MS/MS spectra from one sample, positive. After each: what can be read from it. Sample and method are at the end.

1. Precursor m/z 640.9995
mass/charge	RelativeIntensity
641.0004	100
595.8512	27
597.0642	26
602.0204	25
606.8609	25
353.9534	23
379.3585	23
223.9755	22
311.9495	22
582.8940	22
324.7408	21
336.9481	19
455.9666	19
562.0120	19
Reads as inorganic or metal-containing ion. Retention time: 0.7 min.

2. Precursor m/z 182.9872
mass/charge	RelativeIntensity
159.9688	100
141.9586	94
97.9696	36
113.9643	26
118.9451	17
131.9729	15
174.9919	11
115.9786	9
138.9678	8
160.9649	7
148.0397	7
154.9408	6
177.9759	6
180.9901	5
Reads as inorganic or metal-containing ion. Retention time: 0.8 min.

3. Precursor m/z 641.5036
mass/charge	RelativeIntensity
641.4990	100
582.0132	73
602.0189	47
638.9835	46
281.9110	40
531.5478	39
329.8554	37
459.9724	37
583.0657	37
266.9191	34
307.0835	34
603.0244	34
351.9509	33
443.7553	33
Reads as inorganic or metal-containing ion. Retention time: 0.9 min.

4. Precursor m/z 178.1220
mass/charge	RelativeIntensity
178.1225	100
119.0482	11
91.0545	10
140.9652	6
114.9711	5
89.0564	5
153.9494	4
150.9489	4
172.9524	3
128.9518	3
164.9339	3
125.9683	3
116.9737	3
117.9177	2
Tentative composition C11H16NO+. Retention time: 2.1 min.

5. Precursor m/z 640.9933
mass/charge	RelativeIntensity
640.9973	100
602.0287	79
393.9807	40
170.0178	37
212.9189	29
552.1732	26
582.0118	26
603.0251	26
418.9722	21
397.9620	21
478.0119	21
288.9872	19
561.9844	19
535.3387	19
Reads as inorganic or metal-containing ion. Retention time: 2.1 min.

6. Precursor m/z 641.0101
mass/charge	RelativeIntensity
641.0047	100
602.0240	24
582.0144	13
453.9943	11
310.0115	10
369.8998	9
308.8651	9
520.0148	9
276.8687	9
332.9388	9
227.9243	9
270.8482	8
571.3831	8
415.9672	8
Reads as inorganic or metal-containing ion. Retention time: 2.2 min.

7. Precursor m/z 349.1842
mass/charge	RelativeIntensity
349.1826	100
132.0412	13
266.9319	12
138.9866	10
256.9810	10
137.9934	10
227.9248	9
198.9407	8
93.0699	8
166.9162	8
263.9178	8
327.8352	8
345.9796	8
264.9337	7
Tentative composition C14H30NaO8+. This ion alone may not settle the call. Retention time: 2.3 min.

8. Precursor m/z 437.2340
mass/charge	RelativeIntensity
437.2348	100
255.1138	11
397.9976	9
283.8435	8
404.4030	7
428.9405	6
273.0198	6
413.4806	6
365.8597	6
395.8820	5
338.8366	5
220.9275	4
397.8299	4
Tentative composition C18H38NaO10+. This ion alone may not settle the call. Retention time: 2.6 min.

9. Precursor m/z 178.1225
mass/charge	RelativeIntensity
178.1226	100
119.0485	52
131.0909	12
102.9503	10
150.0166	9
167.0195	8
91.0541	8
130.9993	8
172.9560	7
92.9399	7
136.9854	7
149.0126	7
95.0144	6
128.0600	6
The ion is C11H16NO+. Retention time: 2.7 min.

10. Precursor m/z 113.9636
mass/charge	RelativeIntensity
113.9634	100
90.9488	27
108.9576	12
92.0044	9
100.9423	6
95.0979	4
Reads as inorganic or metal-containing ion. Retention time: 3.4 min.

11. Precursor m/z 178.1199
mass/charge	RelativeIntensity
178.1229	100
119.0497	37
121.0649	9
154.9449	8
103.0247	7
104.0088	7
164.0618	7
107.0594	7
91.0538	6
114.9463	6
Small ions: 107.0594 C6H7N2+. No formula scored well. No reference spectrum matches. Retention time: 3.4 min.

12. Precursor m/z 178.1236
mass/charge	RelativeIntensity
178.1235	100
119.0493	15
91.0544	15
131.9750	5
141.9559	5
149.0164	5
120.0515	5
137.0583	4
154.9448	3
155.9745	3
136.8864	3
Mass differences fit C3H9N to 119.0493. Small ions: 91.0544 C7H7+. Possible markers: 91.0544 (benzyl or tropylium). No formula scored well. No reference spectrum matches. Retention time: 4.0 min.

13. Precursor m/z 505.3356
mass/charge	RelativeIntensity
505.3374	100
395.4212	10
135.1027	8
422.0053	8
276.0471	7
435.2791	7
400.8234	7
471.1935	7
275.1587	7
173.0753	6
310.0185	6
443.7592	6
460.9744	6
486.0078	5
Tentative composition C24H50NaO9+. This ion alone may not settle the call. Retention time: 4.3 min.

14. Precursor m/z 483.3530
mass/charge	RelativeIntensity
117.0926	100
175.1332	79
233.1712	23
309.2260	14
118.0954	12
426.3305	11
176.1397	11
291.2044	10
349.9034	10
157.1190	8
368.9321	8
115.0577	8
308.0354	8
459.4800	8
The ion is C24H51O9+. Much of the strong signal is not assigned to this ion. Retention time: 4.4 min.

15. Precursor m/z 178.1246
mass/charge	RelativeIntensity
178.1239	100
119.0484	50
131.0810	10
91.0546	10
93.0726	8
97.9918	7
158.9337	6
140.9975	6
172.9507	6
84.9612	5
Small ions: 91.0546 C7H7+. Possible markers: 91.0546 (benzyl or tropylium). No formula scored well. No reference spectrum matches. Retention time: 4.5 min.

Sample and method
Organism or sample type: Homo sapiens
Mass spectrometer: maXis impact HD
Preparation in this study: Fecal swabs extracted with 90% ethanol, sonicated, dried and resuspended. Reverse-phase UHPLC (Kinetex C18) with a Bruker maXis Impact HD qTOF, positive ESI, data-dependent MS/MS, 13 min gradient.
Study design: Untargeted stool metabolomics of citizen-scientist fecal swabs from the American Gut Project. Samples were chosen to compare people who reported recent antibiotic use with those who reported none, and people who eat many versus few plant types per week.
Run details: extract: 90% ethanol-water; method: reverse-phase C18 LC-MS, maXis Impact HD qTOF; material: stool (fecal swab)
Project: American Gut Phase 1 - Metabolomics
Keywords: human, stool, fecal, metabolome
Repository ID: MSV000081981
